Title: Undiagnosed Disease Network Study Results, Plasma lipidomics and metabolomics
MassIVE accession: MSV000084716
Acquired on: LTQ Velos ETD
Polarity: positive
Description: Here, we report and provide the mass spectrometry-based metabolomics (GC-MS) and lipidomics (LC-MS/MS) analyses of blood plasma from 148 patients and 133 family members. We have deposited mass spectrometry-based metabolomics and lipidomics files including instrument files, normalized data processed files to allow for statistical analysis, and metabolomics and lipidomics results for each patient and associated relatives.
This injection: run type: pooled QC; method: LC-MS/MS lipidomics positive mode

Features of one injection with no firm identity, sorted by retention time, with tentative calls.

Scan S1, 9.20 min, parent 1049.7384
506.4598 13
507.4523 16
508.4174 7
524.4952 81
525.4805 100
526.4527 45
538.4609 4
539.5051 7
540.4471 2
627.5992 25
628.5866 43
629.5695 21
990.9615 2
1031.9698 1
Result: The ion is C52H109N2O14P2+. The selected precursor is its M+2 isotope peak.

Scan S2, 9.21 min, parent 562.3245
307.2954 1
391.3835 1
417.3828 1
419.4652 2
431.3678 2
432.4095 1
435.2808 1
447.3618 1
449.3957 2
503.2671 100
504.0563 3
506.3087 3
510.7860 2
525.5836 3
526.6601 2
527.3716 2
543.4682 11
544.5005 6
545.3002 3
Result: The ion is C26H54KNO7P+. This scan alone may not settle the call. Much of the strong signal is not assigned to this ion.

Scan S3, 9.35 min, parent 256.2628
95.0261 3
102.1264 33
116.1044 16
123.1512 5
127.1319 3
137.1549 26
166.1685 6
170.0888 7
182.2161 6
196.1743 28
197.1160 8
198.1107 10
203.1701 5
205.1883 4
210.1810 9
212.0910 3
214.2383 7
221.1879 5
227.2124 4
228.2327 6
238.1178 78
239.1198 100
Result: Tentative composition C16H34NO+. This scan alone may not settle the call.

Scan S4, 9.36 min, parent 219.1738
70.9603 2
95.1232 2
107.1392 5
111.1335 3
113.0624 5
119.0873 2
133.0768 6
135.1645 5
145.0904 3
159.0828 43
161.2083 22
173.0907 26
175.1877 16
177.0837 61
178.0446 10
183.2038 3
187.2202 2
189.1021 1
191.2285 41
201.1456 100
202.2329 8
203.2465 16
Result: The ion is C15H23O+. This scan alone may not settle the call. Much of the strong signal is not assigned to this ion.

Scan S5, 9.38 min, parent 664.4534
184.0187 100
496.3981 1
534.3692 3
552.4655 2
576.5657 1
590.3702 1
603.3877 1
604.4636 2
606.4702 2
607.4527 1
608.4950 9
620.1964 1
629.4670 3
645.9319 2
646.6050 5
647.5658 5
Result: Tentative composition C34H67NO9P+. This scan alone may not settle the call. Much of the strong signal is not assigned to this ion.

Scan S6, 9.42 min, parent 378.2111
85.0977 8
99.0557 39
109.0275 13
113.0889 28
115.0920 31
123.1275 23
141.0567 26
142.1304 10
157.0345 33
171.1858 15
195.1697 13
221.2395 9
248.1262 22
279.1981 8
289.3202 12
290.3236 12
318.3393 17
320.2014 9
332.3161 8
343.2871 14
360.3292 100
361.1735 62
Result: Small ions: 171.1858 C10H23N2+, 99.0557 C4H7N2O+. No formula scored well. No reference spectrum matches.

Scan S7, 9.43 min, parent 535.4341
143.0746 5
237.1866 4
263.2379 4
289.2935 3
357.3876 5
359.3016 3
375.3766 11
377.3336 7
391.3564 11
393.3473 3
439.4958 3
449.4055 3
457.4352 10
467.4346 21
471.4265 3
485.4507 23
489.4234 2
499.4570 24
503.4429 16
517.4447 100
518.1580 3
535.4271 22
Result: Tentative composition C33H59O5+. This scan alone may not settle the call. Much of the strong signal is not assigned to this ion.

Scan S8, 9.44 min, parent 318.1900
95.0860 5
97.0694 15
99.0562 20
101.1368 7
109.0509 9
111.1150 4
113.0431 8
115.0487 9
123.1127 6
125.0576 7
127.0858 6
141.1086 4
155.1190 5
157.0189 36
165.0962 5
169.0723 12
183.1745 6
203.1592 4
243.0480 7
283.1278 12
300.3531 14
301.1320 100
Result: Tentative composition C15H28NO6+. This scan alone may not settle the call. Much of the strong signal is not assigned to this ion.
